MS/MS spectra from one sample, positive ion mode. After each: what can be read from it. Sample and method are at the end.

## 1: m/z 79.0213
61.0108 20 C2H5S+; 62.0186 4; 62.9900 2; 63.9979 53; 79.0213 100 C2H7OS+ (precursor)
What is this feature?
Best structure, with high confidence: Dimethyl sulfoxide, C[S+](C)[O-] (C2H6OS, [M+H]+). Estimated probability 0.90. Observed at 1.9 min.
Ranked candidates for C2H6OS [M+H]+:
Dimethyl sulfoxide, C[S+](C)[O-] 90%
not listed 10%

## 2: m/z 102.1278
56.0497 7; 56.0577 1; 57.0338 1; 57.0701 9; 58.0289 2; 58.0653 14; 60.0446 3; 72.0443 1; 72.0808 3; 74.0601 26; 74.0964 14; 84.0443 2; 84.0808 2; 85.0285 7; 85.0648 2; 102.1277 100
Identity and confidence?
Ion formula C6H16N+; adduct and structure open. Observed at 2.0 min.

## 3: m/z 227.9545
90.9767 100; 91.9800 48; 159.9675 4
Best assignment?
Reads as inorganic or metal-containing ion. Estimated probability 0.80. Observed at 1.8 min.

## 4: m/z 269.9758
70.0291 4; 77.1019 5; 101.8768 5; 116.9194 5; 123.1088 5; 131.9206 4; 136.0620 8; 150.0367 5; 234.9398 13; 252.0211 5; 252.9497 100 C10H6BrO3+
What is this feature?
Ion formula probably C10H9BrNO3+. Estimated probability 0.53. Observed at 1.9 min.

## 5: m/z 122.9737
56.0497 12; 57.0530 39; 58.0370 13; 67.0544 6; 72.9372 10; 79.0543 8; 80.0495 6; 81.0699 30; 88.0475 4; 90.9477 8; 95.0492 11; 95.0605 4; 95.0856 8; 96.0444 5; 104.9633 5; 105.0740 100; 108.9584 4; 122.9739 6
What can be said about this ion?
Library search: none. No formula scored well. Observed at 2.0 min.

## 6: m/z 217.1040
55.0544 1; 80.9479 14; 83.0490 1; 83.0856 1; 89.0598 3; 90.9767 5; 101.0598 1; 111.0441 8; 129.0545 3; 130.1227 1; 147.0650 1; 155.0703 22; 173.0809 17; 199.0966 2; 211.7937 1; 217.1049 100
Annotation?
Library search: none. No formula scored well. Low-mass fragments fit 89.0598 C4H9O2+. Observed at 1.8 min.

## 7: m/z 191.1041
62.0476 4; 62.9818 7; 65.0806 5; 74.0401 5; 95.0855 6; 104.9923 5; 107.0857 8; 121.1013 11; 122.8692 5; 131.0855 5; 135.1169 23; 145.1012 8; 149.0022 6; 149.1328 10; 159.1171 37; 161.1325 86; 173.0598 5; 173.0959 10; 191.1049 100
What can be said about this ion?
Ion formula C10H16NaO2+; adduct and structure open. This ion alone may not settle the call. Observed at 1.9 min.

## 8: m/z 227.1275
57.0700 4; 69.0700 4 C5H9+; 81.0699 6 C6H9+; 83.0855 3; 89.0597 31 C4H9O2+; 91.0543 7 C7H7+; 92.0576 3; 93.0700 21 C7H9+; 95.0492 5 C6H7O+; 95.0855 7 C7H11+; 97.0649 4; 97.1012 4; 99.0804 3; 107.0856 4; 109.1013 6 C8H13+; 121.0648 100 C8H9O+; 121.1012 4; 133.0860 3; 135.1168 6 C10H15+; 139.0751 3; 149.1324 7 C11H17+; 165.0912 14 C10H13O2+; 191.1798 3; 209.1539 3; 227.1259 7 C12H19O4+ (precursor)
Annotation?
Ion C12H19O4+, likely [M+H]+ of C12H18O4; structure open. Estimated probability 0.81. Observed at 2.0 min.
Ranked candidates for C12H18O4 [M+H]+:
2-[2-(2-phenoxyethoxy)ethoxy]ethanol, OCCOCCOCCOc1ccccc1 43%
not listed 57%

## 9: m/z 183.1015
57.0701 4 C4H9+; 69.0700 3; 71.0492 7 C4H7O+; 81.0699 7 C6H9+; 89.0598 25 C4H9O2+; 91.0545 4 C7H7+; 93.0700 25 C7H9+; 95.0492 13 C6H7O+; 95.0856 9 C7H11+; 98.9842 43; 99.0442 4; 104.9634 8; 105.0336 22 C7H5O+; 109.1013 5 C8H13+; 121.0648 100 C8H9O+; 122.9740 6; 123.0805 7 C8H11O+; 123.1170 5; 127.0155 35; 132.9584 4; 137.0963 4 C9H13O+; 137.1326 7; 150.9689 11; 154.9075 6; 155.0469 18; 165.0912 12 C10H13O2+; 165.1276 4; 183.1016 16 C10H15O3+ (precursor)
Annotation?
Ion C10H15O3+, likely [M+H]+ of C10H14O3; structure open. Estimated probability 0.84. Observed at 2.0 min.
Ranked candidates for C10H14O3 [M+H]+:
2-(2-phenoxyethoxy)ethanol, OCCOCCOc1ccccc1 23%
not listed 77%

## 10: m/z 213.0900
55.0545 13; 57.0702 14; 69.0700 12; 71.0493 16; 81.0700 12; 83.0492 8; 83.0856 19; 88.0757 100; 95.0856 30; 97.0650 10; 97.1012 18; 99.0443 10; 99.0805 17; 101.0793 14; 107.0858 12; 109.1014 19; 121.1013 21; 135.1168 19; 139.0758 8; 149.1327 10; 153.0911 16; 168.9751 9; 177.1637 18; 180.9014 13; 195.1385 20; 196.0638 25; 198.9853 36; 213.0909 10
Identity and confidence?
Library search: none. No formula scored well. Neutral losses: NH3 to 196.0638. Low-mass fragments fit 139.0758 C8H11O2+, 135.1168 C10H15+, 121.1013 C9H13+, 109.1014 C8H13+, 107.0858 C8H11+, 99.0805 C6H11O+, 99.0443 C5H7O2+, 97.0650 C6H9O+, 95.0856 C7H11+, 88.0757 C4H10NO+, 83.0856 C6H11+, 83.0492 C5H7O+, 81.0700 C6H9+, 71.0493 C4H7O+, 69.0700 C5H9+, 57.0702 C4H9+, 55.0545 C4H7+. Observed at 2.0 min.

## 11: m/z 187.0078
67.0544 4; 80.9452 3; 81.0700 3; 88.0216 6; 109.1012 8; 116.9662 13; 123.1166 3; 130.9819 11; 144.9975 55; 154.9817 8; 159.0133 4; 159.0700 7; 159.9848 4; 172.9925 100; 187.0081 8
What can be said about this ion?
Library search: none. No formula scored well. Neutral losses: C2H2O to 144.9975. Observed at 2.0 min.

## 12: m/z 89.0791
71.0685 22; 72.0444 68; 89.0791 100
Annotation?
Ion formula probably C4H10NO+. What was isolated is the M+1 isotope of that ion. Estimated probability 0.65. Observed at 1.9 min.

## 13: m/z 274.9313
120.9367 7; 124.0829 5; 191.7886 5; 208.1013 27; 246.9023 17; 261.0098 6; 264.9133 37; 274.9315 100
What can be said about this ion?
Reads as inorganic or metal-containing ion. Estimated probability 0.65. Observed at 1.9 min.

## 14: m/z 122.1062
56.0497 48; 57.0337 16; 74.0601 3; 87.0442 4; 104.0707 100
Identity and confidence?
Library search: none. No formula scored well. Observed at 2.0 min.

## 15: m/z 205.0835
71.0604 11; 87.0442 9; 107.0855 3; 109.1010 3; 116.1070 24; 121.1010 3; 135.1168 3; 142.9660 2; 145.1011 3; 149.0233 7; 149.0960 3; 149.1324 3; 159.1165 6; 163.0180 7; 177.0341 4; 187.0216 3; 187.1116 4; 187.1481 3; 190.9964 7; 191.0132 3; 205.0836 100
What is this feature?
Ion formula C10H14NaO3+; adduct and structure open. This ion alone may not settle the call. Observed at 1.9 min.

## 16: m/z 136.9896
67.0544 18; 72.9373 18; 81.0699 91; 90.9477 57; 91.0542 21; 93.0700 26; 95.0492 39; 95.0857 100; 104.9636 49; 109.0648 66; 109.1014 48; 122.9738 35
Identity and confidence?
Probably not a sample metabolite as such: iron adduct ion, FeC2H9O3+. Estimated probability 0.97. Observed at 1.9 min.

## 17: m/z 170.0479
70.0652 6 C4H8N+; 92.0495 2; 108.0114 7 C2H6NO2S+; 134.0271 3 C4H8NO2S+; 152.0377 60 C4H10NO3S+; 170.0482 100 C4H12NO4S+ (precursor)
What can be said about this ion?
Tentatively 2-(2-hydroxyethylamino)ethanesulfonic acid, O=S(=O)(O)CCNCCO (C4H11NO4S, [M+H]+). Estimated probability 0.58. Observed at 2.0 min.
Ranked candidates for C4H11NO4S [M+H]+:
2-(2-hydroxyethylamino)ethanesulfonic acid, O=S(=O)(O)CCNCCO 58%
not listed 42%

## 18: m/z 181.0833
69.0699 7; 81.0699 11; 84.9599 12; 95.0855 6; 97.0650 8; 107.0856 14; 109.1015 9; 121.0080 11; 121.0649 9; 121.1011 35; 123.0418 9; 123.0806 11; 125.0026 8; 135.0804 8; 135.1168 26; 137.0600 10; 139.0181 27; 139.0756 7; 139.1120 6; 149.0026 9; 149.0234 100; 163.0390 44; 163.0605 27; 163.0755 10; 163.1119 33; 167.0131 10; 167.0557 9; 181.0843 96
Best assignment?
Ion formula probably C8H14NaO3+. The call may need more than this one scan. Observed at 1.8 min.

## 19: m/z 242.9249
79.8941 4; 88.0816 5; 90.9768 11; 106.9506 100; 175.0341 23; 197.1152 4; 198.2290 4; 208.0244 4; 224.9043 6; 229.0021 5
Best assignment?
Probably not a sample metabolite as such: salt cluster ion, C3HO4F3Na2K+. Estimated probability 0.95. Observed at 1.8 min.

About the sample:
Acquired on: Q Exactive HF
Setting: river, Luxembourg monitoring
Method: LC-HRMS Q Exactive HF, positive mode
Extract: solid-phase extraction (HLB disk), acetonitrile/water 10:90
Material: river surface water
Project: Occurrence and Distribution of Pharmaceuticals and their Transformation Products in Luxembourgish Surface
